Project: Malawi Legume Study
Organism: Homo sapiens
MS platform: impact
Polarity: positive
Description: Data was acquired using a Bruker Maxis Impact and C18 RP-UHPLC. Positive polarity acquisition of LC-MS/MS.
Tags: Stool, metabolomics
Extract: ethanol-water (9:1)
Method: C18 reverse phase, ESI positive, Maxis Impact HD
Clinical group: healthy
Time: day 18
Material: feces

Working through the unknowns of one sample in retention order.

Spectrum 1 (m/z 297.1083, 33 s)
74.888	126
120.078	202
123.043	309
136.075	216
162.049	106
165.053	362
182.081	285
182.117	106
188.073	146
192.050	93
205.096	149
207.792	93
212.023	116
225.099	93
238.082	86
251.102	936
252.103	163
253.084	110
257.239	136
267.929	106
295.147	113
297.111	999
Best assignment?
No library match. Formula: undetermined. Precursor loses CH2O2 to 251.102.

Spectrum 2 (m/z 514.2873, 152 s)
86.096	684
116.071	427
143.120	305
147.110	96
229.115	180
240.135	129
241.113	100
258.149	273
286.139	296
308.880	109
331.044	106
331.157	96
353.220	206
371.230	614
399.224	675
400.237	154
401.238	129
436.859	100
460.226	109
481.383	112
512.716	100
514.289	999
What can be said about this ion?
Ion formula probably C23H40N5O8+.
Peaks:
  86.096 C5H12N+
  116.071 C5H10NO2+
  240.135 C13H20O4+•
  241.113 C6H17N4O6+
  258.149 C16H20NO2+
  286.139 C12H20N3O5+
  399.224 C18H31N4O6+
  401.238 C18H33N4O6+
  514.289 precursor

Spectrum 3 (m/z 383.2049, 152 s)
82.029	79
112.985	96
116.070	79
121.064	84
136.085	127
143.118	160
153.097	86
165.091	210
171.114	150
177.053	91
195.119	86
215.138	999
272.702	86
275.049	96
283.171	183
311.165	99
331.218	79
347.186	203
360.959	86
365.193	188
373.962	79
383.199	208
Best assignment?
Ion formula probably C20H31O7+. A better scan would help confirm this. Some main peaks are unassigned, so the spectrum may be mixed.

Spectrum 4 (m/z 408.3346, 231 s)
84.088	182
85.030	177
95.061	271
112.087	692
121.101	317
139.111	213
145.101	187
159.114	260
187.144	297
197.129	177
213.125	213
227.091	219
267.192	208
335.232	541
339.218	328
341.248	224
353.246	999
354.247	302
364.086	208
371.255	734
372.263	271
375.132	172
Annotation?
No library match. Formula: undetermined. Fragments with one fitting formula: 145.101 C11H13+, 139.111 C9H15O+, 121.101 C9H13+, 112.087 C5H10N3+, 95.061 C5H7N2+.

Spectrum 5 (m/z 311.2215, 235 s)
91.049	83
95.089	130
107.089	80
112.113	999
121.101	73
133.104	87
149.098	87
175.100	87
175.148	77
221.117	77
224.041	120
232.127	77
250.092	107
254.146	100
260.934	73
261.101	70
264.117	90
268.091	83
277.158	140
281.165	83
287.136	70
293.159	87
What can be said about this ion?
Ion formula probably C18H31O4+. A better scan would help confirm this. Some main peaks are unassigned, so the spectrum may be mixed.

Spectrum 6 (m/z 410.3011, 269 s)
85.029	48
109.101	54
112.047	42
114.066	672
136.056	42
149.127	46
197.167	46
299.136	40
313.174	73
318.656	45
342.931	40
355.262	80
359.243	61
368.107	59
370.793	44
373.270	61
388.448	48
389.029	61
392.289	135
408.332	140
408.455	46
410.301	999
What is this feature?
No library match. Ranked ion formulas (unconfirmed): C22H40N3O4+ (35% of fragment height). Top candidate: [M+H]+ of C22H39N3O4. Under C22H40N3O4+: peaks explained: 392.289 C22H38N3O3+, 114.066 C4H8N3O+, 109.101 C8H13+, 85.029 C4H5O2+. Precursor loses H2O to 392.289.

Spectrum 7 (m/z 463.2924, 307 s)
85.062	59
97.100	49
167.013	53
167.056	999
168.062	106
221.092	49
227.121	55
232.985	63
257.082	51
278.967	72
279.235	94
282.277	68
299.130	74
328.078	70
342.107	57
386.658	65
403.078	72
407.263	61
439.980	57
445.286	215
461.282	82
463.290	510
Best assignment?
Ion formula probably C24H39N4O5+.
Peaks:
  167.056 C6H7N4O2+
  221.092 C11H13N2O3+
  407.263 C21H35N4O4+ loss of C3H4O
  463.290 precursor

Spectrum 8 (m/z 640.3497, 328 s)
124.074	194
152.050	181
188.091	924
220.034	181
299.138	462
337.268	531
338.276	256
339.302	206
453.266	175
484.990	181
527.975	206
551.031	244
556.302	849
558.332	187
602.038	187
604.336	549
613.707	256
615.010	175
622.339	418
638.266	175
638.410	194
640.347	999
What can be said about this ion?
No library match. Formula: undetermined. Precursor loses H2O to 622.339.
